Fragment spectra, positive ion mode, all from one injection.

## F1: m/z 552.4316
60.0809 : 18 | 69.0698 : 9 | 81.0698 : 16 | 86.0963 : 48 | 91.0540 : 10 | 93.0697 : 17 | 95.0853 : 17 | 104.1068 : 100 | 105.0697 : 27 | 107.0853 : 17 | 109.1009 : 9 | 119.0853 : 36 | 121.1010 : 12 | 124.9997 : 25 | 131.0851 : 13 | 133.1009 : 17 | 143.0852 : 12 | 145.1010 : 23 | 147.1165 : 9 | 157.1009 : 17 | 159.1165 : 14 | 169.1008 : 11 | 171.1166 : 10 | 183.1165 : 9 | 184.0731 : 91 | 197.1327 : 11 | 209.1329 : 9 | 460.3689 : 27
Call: Low-mass fragments fit 171.1166 C13H15+, 169.1008 C13H13+, 159.1165 C12H15+, 157.1009 C12H13+, 147.1165 C11H15+, 145.1010 C11H13+, 143.0852 C11H11+, 133.1009 C10H13+, 131.0851 C10H11+, 121.1010 C9H13+, 119.0853 C9H11+, 109.1009 C8H13+, 107.0853 C8H11+, 105.0697 C8H9+, 104.1068 C5H14NO+, 95.0853 C7H11+, 93.0697 C7H9+, 91.0540 C7H7+, 86.0963 C5H12N+, 81.0698 C6H9+, 69.0698 C5H9+, 60.0809 C3H10N+. No formula scored well. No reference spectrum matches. Eluted at 4.0 min.

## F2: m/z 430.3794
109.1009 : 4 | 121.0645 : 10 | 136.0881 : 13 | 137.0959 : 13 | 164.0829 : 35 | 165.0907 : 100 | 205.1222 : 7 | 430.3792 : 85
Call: Low-mass fragments fit 137.0959 C9H13O+, 121.0645 C8H9O+. Tentative formulas, best first: C25H53NO2P+ (score 0.09, explains 97%). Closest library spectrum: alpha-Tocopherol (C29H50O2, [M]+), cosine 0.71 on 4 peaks; too weak to name it. Eluted at 4.0 min.

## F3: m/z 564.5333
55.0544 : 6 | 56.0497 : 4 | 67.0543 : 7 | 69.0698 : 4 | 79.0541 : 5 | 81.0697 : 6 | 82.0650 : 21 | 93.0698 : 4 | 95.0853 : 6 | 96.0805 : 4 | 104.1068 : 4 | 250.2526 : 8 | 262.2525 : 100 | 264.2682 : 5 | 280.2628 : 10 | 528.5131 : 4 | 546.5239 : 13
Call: A weak lead: Cer 36:2;O2, C36H69NO3, [M+H]+. Eluted at 4.0 min.
Peak assignments: 546.5239 C36H68NO2+ (loss of H2O); 528.5131 C36H66NO+ (loss of 2 H2O); 280.2628 C18H34NO+; 264.2682 C18H34N+; 262.2525 C18H32N+; 250.2526 C17H32N+; 95.0853 C7H11+; 82.0650 C5H8N+; 81.0697 C6H9+; 79.0541 C6H7+; 67.0543 C5H7+; 56.0497 C3H6N+; 55.0544 C4H7+

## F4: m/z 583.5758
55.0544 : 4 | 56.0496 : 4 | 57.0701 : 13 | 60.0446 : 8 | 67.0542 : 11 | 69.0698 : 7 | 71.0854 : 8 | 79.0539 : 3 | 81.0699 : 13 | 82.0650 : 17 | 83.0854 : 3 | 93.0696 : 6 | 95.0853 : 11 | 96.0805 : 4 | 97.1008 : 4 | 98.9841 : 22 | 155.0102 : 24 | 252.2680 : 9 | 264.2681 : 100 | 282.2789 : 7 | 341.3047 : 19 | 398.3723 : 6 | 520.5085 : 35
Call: A weak lead: Cer 36:1;O2, C36H71NO3, [M+NH4]+. Eluted at 4.0 min.
Peak assignments: 520.5085 C34H66NO2+ (loss of C2H9NO); 341.3047 C21H41O3+; 282.2789 C18H36NO+; 264.2681 C18H34N+; 252.2680 C17H34N+; 95.0853 C7H11+; 93.0696 C7H9+; 82.0650 C5H8N+; 81.0699 C6H9+; 71.0854 C5H11+; 69.0698 C5H9+; 67.0542 C5H7+; 60.0446 C2H6NO+; 57.0701 C4H9+

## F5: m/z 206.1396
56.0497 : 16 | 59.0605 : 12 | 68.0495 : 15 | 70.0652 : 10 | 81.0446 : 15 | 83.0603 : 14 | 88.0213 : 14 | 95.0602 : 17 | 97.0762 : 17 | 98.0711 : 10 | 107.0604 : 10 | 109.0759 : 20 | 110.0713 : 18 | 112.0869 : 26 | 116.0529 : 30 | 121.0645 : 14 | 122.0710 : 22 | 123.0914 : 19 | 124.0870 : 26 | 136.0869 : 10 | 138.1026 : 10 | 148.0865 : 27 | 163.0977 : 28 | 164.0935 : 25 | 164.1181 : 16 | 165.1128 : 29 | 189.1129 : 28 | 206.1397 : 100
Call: Ion formula C10H16N5+; adduct and structure open. Eluted at 4.1 min.
Peak assignments: 206.1397 C10H16N5+ (precursor); 189.1129 C10H13N4+ (loss of NH3); 165.1128 C8H13N4+ (loss of C2H3N); 164.1181 C9H14N3+ (loss of CH2N2); 164.0935 C7H10N5+ (loss of C3H6); 163.0977 C8H11N4+ (loss of C2H5N); 148.0865 C8H10N3+ (loss of C2H6N2); 138.1026 C7H12N3+ (loss of C3H4N2); 136.0869 C7H10N3+ (loss of C3H6N2); 124.0870 C6H10N3+ (loss of C4H6N2); 123.0914 C7H11N2+ (loss of C3H5N3); 122.0710 C6H8N3+ (loss of C4H8N2); 112.0869 C5H10N3+ (loss of C5H6N2); 110.0713 C5H8N3+ (loss of C5H8N2); 109.0759 C6H9N2+ (loss of C4H7N3); 107.0604 C6H7N2+ (loss of C4H9N3); 98.0711 C4H8N3+; 97.0762 C5H9N2+; 95.0602 C5H7N2+; 83.0603 C4H7N2+; 81.0446 C4H5N2+; 70.0652 C4H8N+; 68.0495 C4H6N+; 59.0605 C2H7N2+; 56.0497 C3H6N+

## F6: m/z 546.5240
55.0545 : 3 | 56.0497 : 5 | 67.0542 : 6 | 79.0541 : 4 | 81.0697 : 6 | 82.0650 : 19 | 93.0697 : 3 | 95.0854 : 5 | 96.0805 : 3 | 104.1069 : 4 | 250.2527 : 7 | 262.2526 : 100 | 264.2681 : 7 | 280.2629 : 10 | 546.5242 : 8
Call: A weak lead: Cer 36:2;O2, C36H69NO3, [M+H-H2O]+. Eluted at 4.1 min.
Peak assignments: 546.5242 C36H68NO2+ (precursor); 280.2629 C18H34NO+; 264.2681 C18H34N+; 262.2526 C18H32N+; 250.2527 C17H32N+; 95.0854 C7H11+; 82.0650 C5H8N+; 81.0697 C6H9+; 67.0542 C5H7+; 56.0497 C3H6N+

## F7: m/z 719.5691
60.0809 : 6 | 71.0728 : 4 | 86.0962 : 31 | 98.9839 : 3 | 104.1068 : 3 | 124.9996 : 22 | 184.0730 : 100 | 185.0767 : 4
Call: Likely formula C39H79N2O7P ([M+H]+, ion C39H80N2O7P+). Eluted at 4.2 min.
Peak assignments: 184.0730 C5H15NO4P+; 124.9996 C2H6O4P+; 86.0962 C5H12N+; 60.0809 C3H10N+

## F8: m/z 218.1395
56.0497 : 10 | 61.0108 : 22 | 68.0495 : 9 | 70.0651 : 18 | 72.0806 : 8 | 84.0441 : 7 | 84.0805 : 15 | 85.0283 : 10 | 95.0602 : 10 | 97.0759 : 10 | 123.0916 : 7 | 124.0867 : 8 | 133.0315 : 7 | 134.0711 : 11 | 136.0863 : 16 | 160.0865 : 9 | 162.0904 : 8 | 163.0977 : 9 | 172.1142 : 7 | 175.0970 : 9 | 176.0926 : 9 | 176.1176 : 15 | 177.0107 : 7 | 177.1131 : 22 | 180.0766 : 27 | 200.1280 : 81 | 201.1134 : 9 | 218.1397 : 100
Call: Ion formula probably C11H16N5+. Eluted at 4.2 min.
Peak assignments: 218.1397 C11H16N5+ (precursor); 201.1134 C11H13N4+ (loss of NH3); 176.1176 C10H14N3+ (loss of CH2N2); 176.0926 C8H10N5+ (loss of C3H6); 175.0970 C9H11N4+ (loss of C2H5N); 163.0977 C8H11N4+ (loss of C3H5N); 162.0904 C8H10N4+•; 160.0865 C9H10N3+ (loss of C2H6N2); 136.0863 C7H10N3+ (loss of C4H6N2); 134.0711 C7H8N3+ (loss of C4H8N2); 124.0867 C6H10N3+ (loss of C5H6N2); 123.0916 C7H11N2+ (loss of C4H5N3); 97.0759 C5H9N2+; 95.0602 C5H7N2+; 84.0805 C5H10N+; 72.0806 C4H10N+; 70.0651 C4H8N+; 68.0495 C4H6N+; 56.0497 C3H6N+
Ranked candidates for C11H15N5 [M+H]+: zindotrine, Cc1cc(N2CCCCC2)nn2cnnc12: 0.35; not listed: 0.65

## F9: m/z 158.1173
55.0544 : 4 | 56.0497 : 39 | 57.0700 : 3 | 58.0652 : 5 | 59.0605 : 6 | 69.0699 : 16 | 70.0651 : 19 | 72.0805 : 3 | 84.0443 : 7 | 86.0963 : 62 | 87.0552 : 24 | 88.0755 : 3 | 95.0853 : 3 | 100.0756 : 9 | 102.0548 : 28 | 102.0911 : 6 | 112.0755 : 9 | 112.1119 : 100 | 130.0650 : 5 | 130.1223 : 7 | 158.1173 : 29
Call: Likely formula C8H15NO2 ([M+H]+, ion C8H16NO2+). Class: Carboxylic acids and derivatives. Eluted at 4.2 min.
Peak assignments: 158.1173 C8H16NO2+ (precursor); 130.1223 C7H16NO+ (loss of CO); 112.1119 C7H14N+ (loss of CH2O2); 112.0755 C6H10NO+ (loss of C2H6O); 102.0911 C5H12NO+ (loss of C3H4O); 102.0548 C4H8NO2+ (loss of C4H8); 100.0756 C5H10NO+ (loss of C3H6O); 86.0963 C5H12N+ (loss of C3H4O2); 84.0443 C4H6NO+ (loss of C4H10O); 70.0651 C4H8N+ (loss of C4H8O2); 69.0699 C5H9+ (loss of C3H7NO2); 58.0652 C3H8N+; 56.0497 C3H6N+
Ranked candidates for C8H15NO2 [M+H]+: 2-(ethenylamino)-4-methylpentanoic acid, C=CNC(CC(C)C)C(=O)O: 0.13; 2-methyl-4-(2-methylpropyl)-1,3-oxazolidin-5-one, CC(C)CC1NC(C)OC1=O: 0.04; not listed: 0.83

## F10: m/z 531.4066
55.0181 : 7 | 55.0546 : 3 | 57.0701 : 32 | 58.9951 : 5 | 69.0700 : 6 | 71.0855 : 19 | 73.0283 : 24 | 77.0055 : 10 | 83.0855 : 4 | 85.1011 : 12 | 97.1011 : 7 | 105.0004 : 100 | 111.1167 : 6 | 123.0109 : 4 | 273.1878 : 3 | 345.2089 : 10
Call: [M+H]+ of C30H58O5S; probably CCCCCCCCCCCCOC(=O)CCSCCC(=O)OCCCCCCC(O)CCCCC or a near isomer. Class: Carboxylic acids and derivatives. Eluted at 4.2 min.
Peak assignments: 345.2089 C18H33O4S+; 111.1167 C8H15+; 105.0004 C3H5O2S+; 97.1011 C7H13+; 85.1011 C6H13+; 77.0055 C2H5OS+; 73.0283 C3H5O2+; 71.0855 C5H11+; 69.0700 C5H9+; 58.9951 C2H3S+; 57.0701 C4H9+; 55.0181 C3H3O+
Ranked candidates for C30H58O5S [M+H]+: Didodecyl 3,3'-sulphinylbispropionate, CCCCCCCCCCCCOC(=O)CC[S+]([O-])CCC(=O)OCCCCCCCCCCCC: 0.30; CCCCCCCCCCCCOC(=O)CCSCCC(=O)OCCCCCCC(O)CCCCC: 0.05; CCCCCCCCCCCCOC(=O)CCSCC(O)C(=O)OCCCCCCCCCCCC: 0.04; CC(C)CCCCCCCCCOC(=O)CC[S+]([O-])CCC(=O)OCCCCCCCCCC(C)C (in silico): 0.03; CCCCCCCCCCCCOC(=O)CCSCCC(=O)OCCCCCCCCCCCCO (in silico): 0.03; not listed: 0.55

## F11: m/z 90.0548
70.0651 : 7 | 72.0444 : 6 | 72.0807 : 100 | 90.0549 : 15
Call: Ion formula C3H8NO2+; adduct and structure open. Much of the strong signal is not assigned to this ion. Eluted at 4.2 min.

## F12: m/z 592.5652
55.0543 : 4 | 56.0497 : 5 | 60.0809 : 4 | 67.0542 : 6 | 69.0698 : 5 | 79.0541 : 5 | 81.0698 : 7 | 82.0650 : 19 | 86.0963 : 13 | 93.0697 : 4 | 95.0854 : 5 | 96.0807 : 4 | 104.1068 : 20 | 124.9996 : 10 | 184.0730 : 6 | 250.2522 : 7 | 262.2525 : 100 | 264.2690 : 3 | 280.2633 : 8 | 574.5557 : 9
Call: A weak lead: Cer 38:2;O2, C38H73NO3, [M+H]+. Eluted at 4.2 min.
Peak assignments: 574.5557 C38H72NO2+ (loss of H2O); 280.2633 C18H34NO+; 262.2525 C18H32N+; 250.2522 C17H32N+; 104.1068 C5H14NO+; 95.0854 C7H11+; 93.0697 C7H9+; 86.0963 C5H12N+; 82.0650 C5H8N+; 81.0698 C6H9+; 79.0541 C6H7+; 69.0698 C5H9+; 67.0542 C5H7+; 60.0809 C3H10N+; 56.0497 C3H6N+

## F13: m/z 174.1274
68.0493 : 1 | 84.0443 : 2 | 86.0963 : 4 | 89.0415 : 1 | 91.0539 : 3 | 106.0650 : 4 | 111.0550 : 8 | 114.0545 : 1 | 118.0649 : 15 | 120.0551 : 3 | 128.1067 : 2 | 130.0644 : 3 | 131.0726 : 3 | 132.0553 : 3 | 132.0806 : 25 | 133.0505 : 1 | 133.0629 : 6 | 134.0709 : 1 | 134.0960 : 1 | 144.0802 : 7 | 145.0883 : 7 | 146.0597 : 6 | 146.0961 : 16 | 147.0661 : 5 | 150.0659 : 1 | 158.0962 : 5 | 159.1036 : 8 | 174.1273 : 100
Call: [M+H]+ of C12H15N; best candidate, uncertain: 2,2,4-Trimethyl-1,2-dihydroquinoline, CC1=CC(C)(C)Nc2ccccc21. Eluted at 4.3 min.
Peak assignments: 174.1273 C12H16N+ (precursor); 159.1036 C11H13N+•; 158.0962 C11H12N+ (loss of CH4); 146.0961 C10H12N+ (loss of C2H4); 145.0883 C10H11N+•; 144.0802 C10H10N+ (loss of C2H6); 134.0960 C9H12N+ (loss of C3H4); 132.0806 C9H10N+ (loss of C3H6); 131.0726 C9H9N+•; 130.0644 C9H8N+ (loss of C3H8); 118.0649 C8H8N+ (loss of C4H8); 106.0650 C7H8N+ (loss of C5H8); 91.0539 C7H7+ (loss of C5H9N); 86.0963 C5H12N+ (loss of C7H4); 68.0493 C4H6N+
Ranked candidates for C12H15N [M+H]+: 2,2,4-Trimethyl-1,2-dihydroquinoline, CC1=CC(C)(C)Nc2ccccc21: 0.58; not listed: 0.42

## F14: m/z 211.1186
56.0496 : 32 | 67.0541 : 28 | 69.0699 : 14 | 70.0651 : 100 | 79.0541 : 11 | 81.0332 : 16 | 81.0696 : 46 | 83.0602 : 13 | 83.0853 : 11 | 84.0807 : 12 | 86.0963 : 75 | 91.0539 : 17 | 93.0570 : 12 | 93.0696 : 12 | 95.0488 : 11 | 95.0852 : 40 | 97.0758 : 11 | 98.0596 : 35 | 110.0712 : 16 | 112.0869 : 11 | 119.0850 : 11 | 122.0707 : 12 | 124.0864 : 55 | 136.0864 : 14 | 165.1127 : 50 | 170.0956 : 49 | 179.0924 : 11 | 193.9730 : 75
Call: Ion formula probably C9H15N4O2+. Eluted at 4.3 min.
Peak assignments: 179.0924 C8H11N4O+ (loss of CH4O); 165.1127 C8H13N4+ (loss of CH2O2); 136.0864 C7H10N3+ (loss of C2H5NO2); 124.0864 C6H10N3+ (loss of C3H5NO2); 122.0707 C6H8N3+ (loss of C3H7NO2); 112.0869 C5H10N3+ (loss of C4H5NO2); 110.0712 C5H8N3+; 98.0596 C5H8NO+; 97.0758 C5H9N2+; 95.0852 C7H11+; 95.0488 C6H7O+; 93.0696 C7H9+; 93.0570 C6H7N+•; 91.0539 C7H7+; 86.0963 C5H12N+; 84.0807 C5H10N+; 83.0853 C6H11+; 83.0602 C4H7N2+; 81.0696 C6H9+; 81.0332 C5H5O+; 79.0541 C6H7+; 70.0651 C4H8N+; 69.0699 C5H9+; 67.0541 C5H7+; 56.0496 C3H6N+

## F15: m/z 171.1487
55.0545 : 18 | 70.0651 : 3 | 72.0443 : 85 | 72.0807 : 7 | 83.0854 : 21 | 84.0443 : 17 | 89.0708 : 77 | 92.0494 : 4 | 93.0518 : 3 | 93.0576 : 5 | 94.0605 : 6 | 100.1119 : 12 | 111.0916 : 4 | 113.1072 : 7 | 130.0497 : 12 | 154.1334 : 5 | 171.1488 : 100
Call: Tentatively 3-Cyclohexyl-1,1-dimethylurea, CN(C)C(=O)NC1CCCCC1 or a related isomer (C9H18N2O, [M+H]+). Eluted at 4.3 min.
Peak assignments: 171.1488 C9H19N2O+ (precursor); 113.1072 C6H13N2+ (loss of C3H6O); 111.0916 C6H11N2+ (loss of C3H8O); 100.1119 C6H14N+ (loss of C3H5NO); 92.0494 C6H6N+ (loss of C3H13NO); 89.0708 C3H9N2O+ (loss of C6H10); 84.0443 C4H6NO+ (loss of C5H13N); 83.0854 C6H11+ (loss of C3H8N2O); 72.0807 C4H10N+ (loss of C5H9NO); 72.0443 C3H6NO+ (loss of C6H13N); 55.0545 C4H7+
Ranked candidates for C9H18N2O [M+H]+: 3-Cyclohexyl-1,1-dimethylurea, CN(C)C(=O)NC1CCCCC1: 0.44; not listed: 0.56

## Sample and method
Organism or sample type: Mus musculus
MS platform: Q Exactive
Study design: Mouse stomach tissue and stomach content were profiled by untargeted LC-MS/MS to map the gut metabolome in Chagas disease. Infected and uninfected mice were sampled at two time points (12 and 89 days).
Material: stomach tissue
Method: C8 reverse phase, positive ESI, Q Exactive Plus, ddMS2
Health: uninfected
Time: 12 days
Stomach position: left
Dataset: Mice GIMap Stomach Positive
